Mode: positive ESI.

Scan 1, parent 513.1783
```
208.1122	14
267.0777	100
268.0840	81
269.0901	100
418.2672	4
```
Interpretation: Ranked ion formulas (unconfirmed): C31H26N2NaO4+ (score 0.09, explains 94%). Observed at 5.9 min.

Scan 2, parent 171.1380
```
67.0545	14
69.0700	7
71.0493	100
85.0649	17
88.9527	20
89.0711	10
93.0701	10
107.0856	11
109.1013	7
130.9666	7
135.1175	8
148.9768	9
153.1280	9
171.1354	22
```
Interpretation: Probably FA 10:1, C10H18O2, as [M+H]+. Observed at 6.2 min.
Peak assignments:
- 67.0545: C5H7+ loss of C5H12O2
- 69.0700: C5H9+ loss of C5H10O2
- 71.0493: C4H7O+ loss of C6H12O
- 85.0649: C5H9O+ loss of C5H10O
- 93.0701: C7H9+ loss of C3H10O2
- 107.0856: C8H11+ loss of C2H8O2
- 109.1013: C8H13+ loss of C2H6O2
- 135.1175: C10H15+ loss of 2 H2O
- 153.1280: C10H17O+ loss of H2O

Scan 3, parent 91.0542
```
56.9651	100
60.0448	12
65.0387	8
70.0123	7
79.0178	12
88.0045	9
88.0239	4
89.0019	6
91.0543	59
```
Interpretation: Ion formula C7H7+; adduct and structure open. Possibly formed in the source. Some main peaks are unassigned, so the spectrum may be mixed. Observed at 6.1 min.

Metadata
Instrument: Q Exactive HF
Preparation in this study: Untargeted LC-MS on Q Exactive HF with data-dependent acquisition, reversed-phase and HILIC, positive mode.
Run details: method: reversed-phase LC, positive mode, DDA; run type: pooled QC
Data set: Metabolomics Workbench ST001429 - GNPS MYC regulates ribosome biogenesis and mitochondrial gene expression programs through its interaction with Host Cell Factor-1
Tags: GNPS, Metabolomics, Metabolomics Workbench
